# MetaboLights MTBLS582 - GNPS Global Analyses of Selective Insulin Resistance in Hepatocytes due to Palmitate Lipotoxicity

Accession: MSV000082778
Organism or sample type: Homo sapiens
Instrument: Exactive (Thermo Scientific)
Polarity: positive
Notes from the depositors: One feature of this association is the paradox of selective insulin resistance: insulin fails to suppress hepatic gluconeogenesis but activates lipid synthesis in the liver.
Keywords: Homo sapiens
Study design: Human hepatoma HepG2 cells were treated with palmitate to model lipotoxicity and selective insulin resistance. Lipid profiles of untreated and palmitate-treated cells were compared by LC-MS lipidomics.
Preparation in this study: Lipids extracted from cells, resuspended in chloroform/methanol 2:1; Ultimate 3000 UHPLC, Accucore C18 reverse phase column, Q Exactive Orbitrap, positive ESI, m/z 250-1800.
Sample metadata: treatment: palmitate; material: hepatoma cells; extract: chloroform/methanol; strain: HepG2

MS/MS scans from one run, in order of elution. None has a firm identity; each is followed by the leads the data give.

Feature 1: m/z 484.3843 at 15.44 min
83.0860, 9 C6H11+
85.1018, 42 C6H13+
87.0447, 4 C4H7O2+
89.0602, 100 C4H9O2+
99.1176, 5 C7H15+
117.0914, 4 C6H13O2+
133.0859, 64 C6H13O3+
141.1638, 6 C10H21+
177.1119, 21 C8H17O4+
327.2012, 6
467.3541, 5
Assignment: Tentatively CCCCCCCCCCOCCOCCOCCOCCOCCOCCOCCO or a related isomer (C24H50O8, [M+NH4]+). Likely class: Organooxygen compounds. (p = 0.54).
Ranked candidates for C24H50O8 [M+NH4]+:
CCCCCCCCCCOCCOCCOCCOCCOCCOCCOCCO: 0.54
none of these: 0.46

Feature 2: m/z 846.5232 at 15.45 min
86.0970, 25 C5H12N+
92.1113, 6
111.0445, 6 C6H7O2+
120.9662, 41
121.1013, 5 C9H13+
124.0370, 16 C4H7NNaO2+
129.0548, 5 C6H9O3+
139.0151, 5
146.9815, 55 C2H5NaO4P+
184.0737, 16
198.0891, 57
222.0135, 100
573.4910, 6 C37H65O4+
595.4681, 57
647.5020, 17
719.4626, 26
778.5399, 24
811.6002, 4
Assignment: A weak lead: PS 39:5, C45H78NO10P, [M+Na]+. This ion alone may not settle the call. (p = 0.66)

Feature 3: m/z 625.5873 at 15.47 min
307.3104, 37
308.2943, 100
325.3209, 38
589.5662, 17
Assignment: Tentative composition C38H77N2O4+. This ion alone may not settle the call.

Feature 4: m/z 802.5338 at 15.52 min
81.0705, 4 C6H9+
86.0971, 26 C5H12N+
134.9816, 15 CH5NaO4P+
146.9817, 40 C2H5NaO4P+
178.0236, 5
184.0732, 100
198.0885, 18 C10H14O4+•
597.4873, 5
619.4681, 77
647.4968, 10
743.4608, 11
Assignment: Tentative composition C44H78NNaO8P+. (p = 0.71)

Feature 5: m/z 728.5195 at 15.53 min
85.1016, 6 C6H13+
86.0970, 29 C5H12N+
95.0860, 7 C7H11+
146.9816, 100 C2H5NaO4P+
184.0739, 11
523.4704, 30 C31H64NaO4+
545.4530, 38
669.4423, 19
728.5189, 6 precursor
Assignment: C38H76NNaO8P+; most likely C38H76NO8P as [M+Na]+. No structure assigned. Likely class: Glycerophospholipids. (p = 0.92)

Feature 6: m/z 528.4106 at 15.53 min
83.0862, 8 C6H11+
85.1018, 41 C6H13+
87.0447, 6 C4H7O2+
89.0603, 100 C4H9O2+
133.0859, 68 C6H13O3+
141.1640, 6 C10H21+
177.1119, 17 C8H17O4+
Assignment: Tentatively CCCCCCCCCCOCCOCCOCCOCCOCCOCCOCCOCCO or a related isomer (C26H54O9, [M+NH4]+). (p = 0.69).
Ranked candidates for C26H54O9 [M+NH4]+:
CCCCCCCCCCOCCOCCOCCOCCOCCOCCOCCOCCO: 0.69
none of these: 0.31

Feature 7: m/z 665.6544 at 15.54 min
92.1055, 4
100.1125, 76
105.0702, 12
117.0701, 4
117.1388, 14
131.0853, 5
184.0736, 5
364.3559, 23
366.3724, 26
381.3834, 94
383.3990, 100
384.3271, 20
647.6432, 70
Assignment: Low-mass fragments fit 117.1388 C6H17N2+, 105.0702 C8H9+, 100.1125 C6H14N+. Formula: undetermined. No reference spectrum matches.

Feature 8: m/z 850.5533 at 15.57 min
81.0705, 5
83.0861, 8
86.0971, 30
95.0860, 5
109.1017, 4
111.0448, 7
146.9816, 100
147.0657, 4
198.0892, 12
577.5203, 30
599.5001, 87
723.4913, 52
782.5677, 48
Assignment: Low-mass fragments fit 111.0448 C6H7O2+, 86.0971 C5H12N+, 83.0861 C6H11+. Formula: undetermined. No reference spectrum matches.

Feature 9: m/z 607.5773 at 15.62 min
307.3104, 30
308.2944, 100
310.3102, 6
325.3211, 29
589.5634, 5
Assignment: C38H75N2O3+; most likely C38H74N2O3 as [M+H]+. No structure assigned.

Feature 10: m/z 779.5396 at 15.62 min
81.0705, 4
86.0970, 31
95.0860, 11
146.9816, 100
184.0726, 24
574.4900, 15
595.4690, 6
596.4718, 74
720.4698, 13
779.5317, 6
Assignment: A weak lead: PC 34:3, C42H78NO8P, [M+Na]+. The selected precursor is its M+1 isotope peak. (p = 0.67)

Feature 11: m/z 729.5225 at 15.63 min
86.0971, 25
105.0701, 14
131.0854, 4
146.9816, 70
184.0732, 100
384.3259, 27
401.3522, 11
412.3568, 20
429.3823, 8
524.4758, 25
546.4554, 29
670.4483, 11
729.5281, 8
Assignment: Low-mass fragments fit 105.0701 C8H9+, 86.0971 C5H12N+. Formula: undetermined. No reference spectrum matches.

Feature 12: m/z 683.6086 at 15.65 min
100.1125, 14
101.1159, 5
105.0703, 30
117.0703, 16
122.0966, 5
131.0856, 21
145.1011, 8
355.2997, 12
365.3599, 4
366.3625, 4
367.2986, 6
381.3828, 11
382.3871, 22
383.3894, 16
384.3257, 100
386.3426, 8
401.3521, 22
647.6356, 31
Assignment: Neutral losses: HCl to 647.6356. Low-mass fragments fit 131.0856 C10H11+, 122.0966 C8H12N+, 117.0703 C9H9+, 105.0703 C8H9+, 100.1125 C6H14N+. Formula: undetermined. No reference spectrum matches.

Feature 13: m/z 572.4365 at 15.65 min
83.0862, 9 C6H11+
85.1018, 39 C6H13+
87.0449, 5 C4H7O2+
89.0603, 100 C4H9O2+
117.0914, 9 C6H13O2+
133.0858, 57 C6H13O3+
141.1636, 4 C10H21+
177.1122, 18 C8H17O4+
Assignment: Tentatively CCCCCCCCCCOCCOCCOCCOCCOCCOCCOCCOCCOCCO or a related isomer (C28H58O10, [M+NH4]+). Likely class: Organooxygen compounds. (p = 0.52).
Ranked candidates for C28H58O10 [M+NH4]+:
CCCCCCCCCCOCCOCCOCCOCCOCCOCCOCCOCCOCCO: 0.32
CC(C)CCCCCCCOCCOCCOCCOCCOCCOCCOCCOCCOCCO: 0.04
none of these: 0.64

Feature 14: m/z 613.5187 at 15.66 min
79.0549, 35 C6H7+
81.0704, 65 C6H9+
83.0861, 28 C6H11+
85.1017, 37 C6H13+
91.0548, 65 C7H7+
93.0703, 26 C7H9+
95.0861, 79 C7H11+
97.1016, 22 C7H13+
105.0702, 32 C8H9+
109.1015, 32 C8H13+
117.0699, 10 C9H9+
119.0856, 42 C9H11+
123.1169, 10 C9H15+
131.0856, 25 C10H11+
133.1009, 14 C10H13+
147.1166, 12 C11H15+
161.1321, 8 C12H17+
171.1173, 8 C13H15+
203.1791, 14
216.1345, 6
296.8199, 6
327.2890, 100
363.0863, 6
372.3563, 5
427.8498, 6
613.5157, 34 precursor
Assignment: Ion formula C40H69O4+; adduct and structure open. (p = 1.00)

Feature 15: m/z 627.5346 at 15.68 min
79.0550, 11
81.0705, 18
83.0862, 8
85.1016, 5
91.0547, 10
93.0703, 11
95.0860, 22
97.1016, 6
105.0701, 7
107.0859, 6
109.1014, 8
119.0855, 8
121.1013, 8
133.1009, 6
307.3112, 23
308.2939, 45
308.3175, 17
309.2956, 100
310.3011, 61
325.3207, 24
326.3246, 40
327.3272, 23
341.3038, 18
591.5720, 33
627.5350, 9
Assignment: Tentative composition C41H71O4+. This spectrum alone may not be enough to confirm it. Much of the strong signal is not assigned to this ion.

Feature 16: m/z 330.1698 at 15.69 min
91.0549, 7 C7H7+
98.9846, 31
105.0702, 47 C8H9+
107.0495, 45 C7H7O+
121.0649, 36 C8H9O+
131.0493, 9 C9H7O+ loss of C10H17NO3
133.0647, 100 C9H9O+ loss of C10H15NO3
135.0802, 6 C9H11O+ loss of C10H13NO3
145.0648, 14 C10H9O+ loss of C9H15NO3
147.0805, 10 C10H11O+ loss of C9H13NO3
159.0803, 21 C11H11O+ loss of C8H13NO3
163.0750, 61 C10H11O2+ loss of C9H13NO2
171.0804, 11 C12H11O+ loss of C7H13NO3
177.0911, 8 C11H13O2+ loss of C8H11NO2
189.0907, 19 C12H13O2+ loss of C7H11NO2
Assignment: Tentatively c1cc(OCC2CO2)ccc1Cc1ccc(OCC2CO2)cc1 or a related isomer (C19H20O4, [M+NH4]+). (p = 0.57).
Ranked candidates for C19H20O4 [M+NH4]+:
c1cc(OCC2CO2)ccc1Cc1ccc(OCC2CO2)cc1: 0.15
c1ccc(OCC2CO2)c(Cc2ccccc2OCC2CO2)c1: 0.12
c1ccc(OCC2CO2)c(Cc2ccc(OCC3CO3)cc2)c1: 0.07
none of these: 0.66
